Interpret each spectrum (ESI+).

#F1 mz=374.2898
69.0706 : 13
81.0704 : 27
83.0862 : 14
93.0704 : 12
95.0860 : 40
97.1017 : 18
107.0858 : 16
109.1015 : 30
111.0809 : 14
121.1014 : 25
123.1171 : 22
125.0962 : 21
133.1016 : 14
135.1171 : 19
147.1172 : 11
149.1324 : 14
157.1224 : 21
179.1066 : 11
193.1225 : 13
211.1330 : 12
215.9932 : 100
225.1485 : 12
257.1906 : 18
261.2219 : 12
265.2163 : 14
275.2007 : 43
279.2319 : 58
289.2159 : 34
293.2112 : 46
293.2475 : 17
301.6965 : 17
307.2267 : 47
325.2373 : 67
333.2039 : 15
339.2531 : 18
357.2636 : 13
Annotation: Likely formula C20H36O5 ([M+NH4]+, ion C20H40NO5+). (p = 0.94). Retention 10.2 min.
Peaks: 357.2636 = C20H37O5+; 339.2531 = C20H35O4+; 325.2373 = C19H33O4+; 307.2267 = C19H31O3+; 293.2475 = C19H33O2+; 293.2112 = C18H29O3+; 289.2159 = C19H29O2+; 279.2319 = C18H31O2+; 275.2007 = C18H27O2+; 265.2163 = C17H29O2+; 261.2219 = C18H29O+; 257.1906 = C18H25O+; 193.1225 = C12H17O2+; 179.1066 = C11H15O2+; 157.1224 = C9H17O2+; 149.1324 = C11H17+; 147.1172 = C11H15+; 135.1171 = C10H15+; 133.1016 = C10H13+; 125.0962 = C8H13O+; 123.1171 = C9H15+; 121.1014 = C9H13+; 111.0809 = C7H11O+; 109.1015 = C8H13+; 107.0858 = C8H11+; 97.1017 = C7H13+; 95.0860 = C7H11+; 93.0704 = C7H9+; 83.0862 = C6H11+; 81.0704 = C6H9+; 69.0706 = C5H9+

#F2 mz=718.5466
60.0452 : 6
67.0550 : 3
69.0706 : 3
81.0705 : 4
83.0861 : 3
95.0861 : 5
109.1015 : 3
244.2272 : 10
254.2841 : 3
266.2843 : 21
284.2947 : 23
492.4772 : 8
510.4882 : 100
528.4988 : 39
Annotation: Likely formula C39H75NO10 ([M+H]+, ion C39H76NO10+). (p = 0.93). Retention 10.2 min.
Peaks: 528.4988 = C32H66NO4+; 510.4882 = C32H64NO3+; 492.4772 = C32H62NO2+; 284.2947 = C18H38NO+; 266.2843 = C18H36N+; 244.2272 = C14H30NO2+; 95.0861 = C7H11+; 81.0705 = C6H9+; 60.0452 = C2H6NO+
Possible structures for C39H75NO10 [M+H]+ (probability): CCCCCCCCCCCCCCCC(O)C(COC1OC(C(=O)OC)C(O)C(O)C1O)NC(=O)C(O)CCCCCCCCCCCC (0.16); not listed (0.84)

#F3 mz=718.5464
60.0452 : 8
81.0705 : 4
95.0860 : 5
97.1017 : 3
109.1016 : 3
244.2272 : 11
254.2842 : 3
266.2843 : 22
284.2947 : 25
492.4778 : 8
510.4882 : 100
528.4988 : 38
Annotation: Likely formula C39H75NO10 ([M+H]+, ion C39H76NO10+). Likely class: Sphingolipids. (p = 0.93). Retention 10.3 min.
Peaks: 528.4988 = C32H66NO4+; 510.4882 = C32H64NO3+; 492.4778 = C32H62NO2+; 284.2947 = C18H38NO+; 266.2843 = C18H36N+; 244.2272 = C14H30NO2+; 95.0860 = C7H11+; 81.0705 = C6H9+; 60.0452 = C2H6NO+
Possible structures for C39H75NO10 [M+H]+ (probability): CCCCCCCCCCCCCCCC(O)C(COC1OC(C(=O)OC)C(O)C(O)C1O)NC(=O)C(O)CCCCCCCCCCCC (0.16); not listed (0.84)

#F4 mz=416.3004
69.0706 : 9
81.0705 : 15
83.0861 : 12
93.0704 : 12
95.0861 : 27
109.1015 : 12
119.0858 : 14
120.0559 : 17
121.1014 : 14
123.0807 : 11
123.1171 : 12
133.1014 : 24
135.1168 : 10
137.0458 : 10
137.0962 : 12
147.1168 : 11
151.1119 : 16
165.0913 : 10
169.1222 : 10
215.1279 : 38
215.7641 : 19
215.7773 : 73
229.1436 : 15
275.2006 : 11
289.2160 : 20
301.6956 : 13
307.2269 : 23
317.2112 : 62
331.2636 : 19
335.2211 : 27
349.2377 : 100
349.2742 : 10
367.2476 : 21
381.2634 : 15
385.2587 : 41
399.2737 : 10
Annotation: Likely formula C22H38O6 ([M+NH4]+, ion C22H42NO6+). (p = 0.87). Retention 10.3 min.
Peaks: 399.2737 = C22H39O6+; 385.2587 = C21H37O6+; 381.2634 = C22H37O5+; 367.2476 = C21H35O5+; 349.2377 = C21H33O4+; 317.2112 = C20H29O3+; 307.2269 = C19H31O3+; 289.2160 = C19H29O2+; 229.1436 = C12H21O4+; 215.1279 = C11H19O4+; 169.1222 = C10H17O2+; 165.0913 = C10H13O2+; 151.1119 = C10H15O+; 147.1168 = C11H15+; 137.0962 = C9H13O+; 135.1168 = C10H15+; 133.1014 = C10H13+; 123.1171 = C9H15+; 123.0807 = C8H11O+; 121.1014 = C9H13+; 119.0858 = C9H11+; 109.1015 = C8H13+; 95.0861 = C7H11+; 93.0704 = C7H9+; 83.0861 = C6H11+; 81.0705 = C6H9+; 69.0706 = C5H9+

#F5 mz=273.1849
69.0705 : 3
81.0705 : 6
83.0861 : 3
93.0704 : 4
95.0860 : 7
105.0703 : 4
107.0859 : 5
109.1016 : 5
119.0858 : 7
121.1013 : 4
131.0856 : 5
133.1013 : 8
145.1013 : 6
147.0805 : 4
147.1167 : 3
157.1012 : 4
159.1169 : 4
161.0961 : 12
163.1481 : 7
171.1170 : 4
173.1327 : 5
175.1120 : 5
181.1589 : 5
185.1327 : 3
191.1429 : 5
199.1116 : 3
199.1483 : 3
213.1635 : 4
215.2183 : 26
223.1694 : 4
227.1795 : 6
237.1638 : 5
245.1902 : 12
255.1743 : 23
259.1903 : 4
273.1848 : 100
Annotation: The ion is C18H25O2+. (p = 0.99). Retention 10.3 min.
Peaks: 273.1848 = C18H25O2+ precursor; 255.1743 = C18H23O+; 245.1902 = C17H25O+; 237.1638 = C18H21+; 227.1795 = C17H23+; 223.1694 = C14H23O2+; 213.1635 = C16H21+; 199.1483 = C15H19+; 199.1116 = C14H15O+; 191.1429 = C13H19O+; 185.1327 = C14H17+; 181.1589 = C12H21O+; 175.1120 = C12H15O+; 173.1327 = C13H17+; 171.1170 = C13H15+; 163.1481 = C12H19+; 161.0961 = C11H13O+; 159.1169 = C12H15+; 157.1012 = C12H13+; 147.1167 = C11H15+; 147.0805 = C10H11O+; 145.1013 = C11H13+; 133.1013 = C10H13+; 131.0856 = C10H11+; 121.1013 = C9H13+; 119.0858 = C9H11+; 109.1016 = C8H13+; 107.0859 = C8H11+; 105.0703 = C8H9+; 95.0860 = C7H11+; 93.0704 = C7H9+; 83.0861 = C6H11+; 81.0705 = C6H9+; 69.0705 = C5H9+

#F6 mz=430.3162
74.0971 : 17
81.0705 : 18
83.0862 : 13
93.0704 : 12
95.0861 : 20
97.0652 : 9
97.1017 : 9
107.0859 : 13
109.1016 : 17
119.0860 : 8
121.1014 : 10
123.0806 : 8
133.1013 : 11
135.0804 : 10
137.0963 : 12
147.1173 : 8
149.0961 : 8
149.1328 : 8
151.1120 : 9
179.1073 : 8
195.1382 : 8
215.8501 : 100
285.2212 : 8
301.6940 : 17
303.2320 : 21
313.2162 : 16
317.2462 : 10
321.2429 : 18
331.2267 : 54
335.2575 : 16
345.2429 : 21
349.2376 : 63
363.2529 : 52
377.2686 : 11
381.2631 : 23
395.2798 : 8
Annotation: Likely formula C23H40O6 ([M+NH4]+, ion C23H44NO6+). (p = 0.94). Retention 10.3 min.
Peaks: 395.2798 = C23H39O5+; 377.2686 = C23H37O4+; 363.2529 = C22H35O4+; 349.2376 = C21H33O4+; 345.2429 = C22H33O3+; 331.2267 = C21H31O3+; 321.2429 = C20H33O3+; 313.2162 = C21H29O2+; 303.2320 = C20H31O2+; 285.2212 = C20H29O+; 195.1382 = C12H19O2+; 179.1073 = C11H15O2+; 151.1120 = C10H15O+; 149.1328 = C11H17+; 149.0961 = C10H13O+; 147.1173 = C11H15+; 137.0963 = C9H13O+; 135.0804 = C9H11O+; 133.1013 = C10H13+; 123.0806 = C8H11O+; 121.1014 = C9H13+; 119.0860 = C9H11+; 109.1016 = C8H13+; 107.0859 = C8H11+; 97.1017 = C7H13+; 97.0652 = C6H9O+; 95.0861 = C7H11+; 93.0704 = C7H9+; 83.0862 = C6H11+; 81.0705 = C6H9+

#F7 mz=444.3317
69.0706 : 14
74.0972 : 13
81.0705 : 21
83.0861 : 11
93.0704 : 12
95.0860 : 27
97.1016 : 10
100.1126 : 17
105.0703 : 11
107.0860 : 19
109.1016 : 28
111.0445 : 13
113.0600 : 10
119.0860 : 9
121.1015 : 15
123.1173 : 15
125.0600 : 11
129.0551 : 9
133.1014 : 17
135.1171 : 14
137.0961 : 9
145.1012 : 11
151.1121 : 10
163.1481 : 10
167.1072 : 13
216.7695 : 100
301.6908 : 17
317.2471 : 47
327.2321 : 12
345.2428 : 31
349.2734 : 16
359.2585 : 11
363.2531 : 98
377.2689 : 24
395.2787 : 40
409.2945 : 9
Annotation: Likely formula C24H42O6 ([M+NH4]+, ion C24H46NO6+). (p = 0.94). Retention 10.4 min.
Peaks: 409.2945 = C24H41O5+; 377.2689 = C23H37O4+; 363.2531 = C22H35O4+; 359.2585 = C23H35O3+; 349.2734 = C22H37O3+; 345.2428 = C22H33O3+; 327.2321 = C22H31O2+; 167.1072 = C10H15O2+; 163.1481 = C12H19+; 151.1121 = C10H15O+; 145.1012 = C11H13+; 137.0961 = C9H13O+; 135.1171 = C10H15+; 133.1014 = C10H13+; 129.0551 = C6H9O3+; 125.0600 = C7H9O2+; 123.1173 = C9H15+; 121.1015 = C9H13+; 119.0860 = C9H11+; 113.0600 = C6H9O2+; 111.0445 = C6H7O2+; 109.1016 = C8H13+; 107.0860 = C8H11+; 105.0703 = C8H9+; 97.1016 = C7H13+; 95.0860 = C7H11+; 93.0704 = C7H9+; 83.0861 = C6H11+; 81.0705 = C6H9+; 69.0706 = C5H9+

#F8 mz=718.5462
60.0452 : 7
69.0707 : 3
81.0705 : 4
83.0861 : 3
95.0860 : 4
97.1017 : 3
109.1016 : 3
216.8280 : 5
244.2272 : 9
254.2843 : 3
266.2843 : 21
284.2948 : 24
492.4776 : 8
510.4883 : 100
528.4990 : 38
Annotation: Likely formula C39H75NO10 ([M+H]+, ion C39H76NO10+). Likely class: Sphingolipids. (p = 0.93). Retention 10.4 min.
Peaks: 528.4990 = C32H66NO4+; 510.4883 = C32H64NO3+; 492.4776 = C32H62NO2+; 284.2948 = C18H38NO+; 266.2843 = C18H36N+; 244.2272 = C14H30NO2+; 95.0860 = C7H11+; 81.0705 = C6H9+; 60.0452 = C2H6NO+
Possible structures for C39H75NO10 [M+H]+ (probability): CCCCCCCCCCCCCCCC(O)C(COC1OC(C(=O)OC)C(O)C(O)C1O)NC(=O)C(O)CCCCCCCCCCCC (0.16); not listed (0.84)

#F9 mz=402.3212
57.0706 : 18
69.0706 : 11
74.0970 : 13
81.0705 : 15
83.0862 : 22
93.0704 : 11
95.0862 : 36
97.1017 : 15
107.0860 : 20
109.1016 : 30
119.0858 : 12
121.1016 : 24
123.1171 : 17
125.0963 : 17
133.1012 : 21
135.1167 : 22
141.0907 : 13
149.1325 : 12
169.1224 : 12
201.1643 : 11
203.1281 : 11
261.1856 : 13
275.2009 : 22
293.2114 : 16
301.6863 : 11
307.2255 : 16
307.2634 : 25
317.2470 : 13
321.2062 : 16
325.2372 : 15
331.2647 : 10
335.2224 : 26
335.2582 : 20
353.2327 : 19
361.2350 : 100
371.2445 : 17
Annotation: Tentative composition C22H44NO5+. (p = 0.75). Retention 10.4 min.
Peaks: 335.2582 = C21H35O3+; 331.2647 = C22H35O2+; 325.2372 = C19H33O4+; 307.2634 = C20H35O2+; 203.1281 = C10H19O4+; 201.1643 = C15H21+; 169.1224 = C10H17O2+; 149.1325 = C11H17+; 141.0907 = C8H13O2+; 135.1167 = C10H15+; 133.1012 = C10H13+; 125.0963 = C8H13O+; 123.1171 = C9H15+; 121.1016 = C9H13+; 119.0858 = C9H11+; 109.1016 = C8H13+; 107.0860 = C8H11+; 97.1017 = C7H13+; 95.0862 = C7H11+; 93.0704 = C7H9+; 83.0862 = C6H11+; 81.0705 = C6H9+; 69.0706 = C5H9+; 57.0706 = C4H9+

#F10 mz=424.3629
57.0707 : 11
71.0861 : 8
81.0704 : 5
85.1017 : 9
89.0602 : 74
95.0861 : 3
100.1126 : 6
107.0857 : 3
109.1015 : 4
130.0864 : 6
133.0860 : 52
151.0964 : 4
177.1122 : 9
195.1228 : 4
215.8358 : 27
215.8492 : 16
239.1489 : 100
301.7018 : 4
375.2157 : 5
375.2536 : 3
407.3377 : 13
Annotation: [M+NH4]+ of C22H46O6; a weak lead is Laureth-5, CCCCCCCCCCCCOCCOCCOCCOCCOCCO or something close to it. Likely class: Organooxygen compounds. (p = 0.67). Retention 10.5 min.
Peaks: 407.3377 = C22H47O6+; 239.1489 = C10H23O6+; 109.1015 = C8H13+; 85.1017 = C6H13+; 81.0704 = C6H9+; 71.0861 = C5H11+; 57.0707 = C4H9+
Possible structures for C22H46O6 [M+NH4]+ (probability): Laureth-5, CCCCCCCCCCCCOCCOCCOCCOCCOCCO (0.67); CCCCCCC(C)CCCCOCCOCCOCCOCCOCCO (0.04); CCCCCCCC(C)CCCOCCOCCOCCOCCOCCO (0.03); not listed (0.26)

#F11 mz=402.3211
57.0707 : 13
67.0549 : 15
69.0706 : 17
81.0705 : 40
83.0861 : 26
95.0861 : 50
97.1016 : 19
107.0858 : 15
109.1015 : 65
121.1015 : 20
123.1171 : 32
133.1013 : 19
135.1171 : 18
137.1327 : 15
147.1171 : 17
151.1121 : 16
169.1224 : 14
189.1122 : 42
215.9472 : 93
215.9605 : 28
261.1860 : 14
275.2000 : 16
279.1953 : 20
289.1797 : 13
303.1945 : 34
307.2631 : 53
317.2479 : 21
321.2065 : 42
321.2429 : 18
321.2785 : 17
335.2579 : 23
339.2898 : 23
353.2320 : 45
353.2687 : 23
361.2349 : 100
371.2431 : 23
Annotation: Tentative composition C22H44NO5+. (p = 0.75). Retention 10.5 min.
Peaks: 353.2687 = C21H37O4+; 339.2898 = C21H39O3+; 335.2579 = C21H35O3+; 321.2785 = C21H37O2+; 321.2429 = C20H33O3+; 317.2479 = C21H33O2+; 307.2631 = C20H35O2+; 189.1122 = C9H17O4+; 169.1224 = C10H17O2+; 151.1121 = C10H15O+; 147.1171 = C11H15+; 137.1327 = C10H17+; 135.1171 = C10H15+; 133.1013 = C10H13+; 123.1171 = C9H15+; 121.1015 = C9H13+; 109.1015 = C8H13+; 107.0858 = C8H11+; 97.1016 = C7H13+; 95.0861 = C7H11+; 83.0861 = C6H11+; 81.0705 = C6H9+; 69.0706 = C5H9+; 67.0549 = C5H7+; 57.0707 = C4H9+

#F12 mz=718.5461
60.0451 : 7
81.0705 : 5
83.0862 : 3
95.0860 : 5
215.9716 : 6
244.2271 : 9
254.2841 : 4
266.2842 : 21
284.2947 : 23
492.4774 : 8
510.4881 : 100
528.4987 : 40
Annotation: Likely formula C39H75NO10 ([M+H]+, ion C39H76NO10+). Likely class: Sphingolipids. (p = 0.93). Retention 10.6 min.
Peaks: 528.4987 = C32H66NO4+; 510.4881 = C32H64NO3+; 492.4774 = C32H62NO2+; 284.2947 = C18H38NO+; 266.2842 = C18H36N+; 244.2271 = C14H30NO2+; 95.0860 = C7H11+; 81.0705 = C6H9+; 60.0451 = C2H6NO+
Possible structures for C39H75NO10 [M+H]+ (probability): CCCCCCCCCCCCCCCC(O)C(COC1OC(C(=O)OC)C(O)C(O)C1O)NC(=O)C(O)CCCCCCCCCCCC (0.16); not listed (0.84)

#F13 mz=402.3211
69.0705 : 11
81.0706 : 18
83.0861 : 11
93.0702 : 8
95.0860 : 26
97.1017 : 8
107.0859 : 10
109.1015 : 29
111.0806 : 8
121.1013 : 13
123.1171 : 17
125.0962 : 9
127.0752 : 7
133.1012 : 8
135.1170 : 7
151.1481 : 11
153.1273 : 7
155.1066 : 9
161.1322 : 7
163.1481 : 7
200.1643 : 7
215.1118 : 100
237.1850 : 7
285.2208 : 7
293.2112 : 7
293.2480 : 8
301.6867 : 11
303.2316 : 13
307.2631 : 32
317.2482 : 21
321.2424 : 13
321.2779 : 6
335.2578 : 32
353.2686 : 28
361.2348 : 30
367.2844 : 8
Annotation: Likely formula C22H40O5 ([M+NH4]+, ion C22H44NO5+). (p = 0.81). Retention 10.6 min.
Peaks: 367.2844 = C22H39O4+; 353.2686 = C21H37O4+; 335.2578 = C21H35O3+; 321.2424 = C20H33O3+; 317.2482 = C21H33O2+; 307.2631 = C20H35O2+; 303.2316 = C20H31O2+; 293.2480 = C19H33O2+; 200.1643 = C11H22NO2+; 163.1481 = C12H19+; 161.1322 = C12H17+; 155.1066 = C9H15O2+; 153.1273 = C10H17O+; 151.1481 = C11H19+; 135.1170 = C10H15+; 133.1012 = C10H13+; 127.0752 = C7H11O2+; 125.0962 = C8H13O+; 123.1171 = C9H15+; 121.1013 = C9H13+; 111.0806 = C7H11O+; 109.1015 = C8H13+; 107.0859 = C8H11+; 97.1017 = C7H13+; 95.0860 = C7H11+; 93.0702 = C7H9+; 83.0861 = C6H11+; 81.0706 = C6H9+; 69.0705 = C5H9+

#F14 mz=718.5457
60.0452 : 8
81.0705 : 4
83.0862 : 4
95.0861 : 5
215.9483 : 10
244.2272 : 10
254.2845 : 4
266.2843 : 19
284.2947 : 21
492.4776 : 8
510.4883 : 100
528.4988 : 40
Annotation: Likely formula C39H75NO10 ([M+H]+, ion C39H76NO10+). Likely class: Sphingolipids. (p = 0.93). Retention 10.7 min.
Peaks: 528.4988 = C32H66NO4+; 510.4883 = C32H64NO3+; 492.4776 = C32H62NO2+; 284.2947 = C18H38NO+; 266.2843 = C18H36N+; 254.2845 = C17H36N+; 244.2272 = C14H30NO2+; 95.0861 = C7H11+; 81.0705 = C6H9+; 60.0452 = C2H6NO+
Possible structures for C39H75NO10 [M+H]+ (probability): CCCCCCCCCCCCCCCC(O)C(COC1OC(C(=O)OC)C(O)C(O)C1O)NC(=O)C(O)CCCCCCCCCCCC (0.16); not listed (0.84)

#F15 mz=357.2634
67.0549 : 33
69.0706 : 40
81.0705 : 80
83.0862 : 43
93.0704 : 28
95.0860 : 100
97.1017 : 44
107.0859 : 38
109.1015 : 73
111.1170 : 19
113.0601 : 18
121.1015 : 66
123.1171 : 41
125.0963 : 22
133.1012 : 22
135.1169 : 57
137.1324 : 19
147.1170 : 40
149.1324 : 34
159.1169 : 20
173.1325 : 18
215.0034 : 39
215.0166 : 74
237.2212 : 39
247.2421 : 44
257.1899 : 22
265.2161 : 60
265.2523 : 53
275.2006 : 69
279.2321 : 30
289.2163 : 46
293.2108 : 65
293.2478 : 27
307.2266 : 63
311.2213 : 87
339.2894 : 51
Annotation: Tentative composition C20H37O5+. This ion alone may not settle the call. (p = 0.90). Retention 10.7 min.
Peaks: 307.2266 = C19H31O3+; 293.2478 = C19H33O2+; 293.2108 = C18H29O3+; 289.2163 = C19H29O2+; 279.2321 = C18H31O2+; 275.2006 = C18H27O2+; 265.2523 = C18H33O+; 265.2161 = C17H29O2+; 257.1899 = C18H25O+; 247.2421 = C18H31+; 237.2212 = C16H29O+; 173.1325 = C13H17+; 159.1169 = C12H15+; 149.1324 = C11H17+; 147.1170 = C11H15+; 137.1324 = C10H17+; 135.1169 = C10H15+; 133.1012 = C10H13+; 125.0963 = C8H13O+; 123.1171 = C9H15+; 121.1015 = C9H13+; 113.0601 = C6H9O2+; 111.1170 = C8H15+; 109.1015 = C8H13+; 107.0859 = C8H11+; 97.1017 = C7H13+; 95.0860 = C7H11+; 93.0704 = C7H9+; 83.0862 = C6H11+; 81.0705 = C6H9+; 69.0706 = C5H9+; 67.0549 = C5H7+

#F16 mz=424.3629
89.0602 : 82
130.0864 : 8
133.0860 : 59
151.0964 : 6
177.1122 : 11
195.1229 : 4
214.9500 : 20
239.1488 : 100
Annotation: [M+NH4]+ of C22H46O6; probably Laureth-5, CCCCCCCCCCCCOCCOCCOCCOCCOCCO or a near isomer. Likely class: Organooxygen compounds. (p = 0.76). Retention 10.7 min.
Peaks: 239.1488 = C10H23O6+; 195.1229 = C8H19O5+; 151.0964 = C6H15O4+
Possible structures for C22H46O6 [M+NH4]+ (probability): Laureth-5, CCCCCCCCCCCCOCCOCCOCCOCCOCCO (0.48); CCCCCCCCCCC(C)OCCOCCOCCOCCOCCO (0.17); CCCCCCCCCC(CC)OCCOCCOCCOCCOCCO (0.09); CCCCCCCC(CCCC)OCCOCCOCCOCCOCCO (0.04); not listed (0.22)

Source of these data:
Source given for the study: Synechococcus and Environmental
Instrument: Q-Exactive HF
Preparation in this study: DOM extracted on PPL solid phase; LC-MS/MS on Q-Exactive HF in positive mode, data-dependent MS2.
Method: Q-Exactive HF, positive mode, MS2
Title: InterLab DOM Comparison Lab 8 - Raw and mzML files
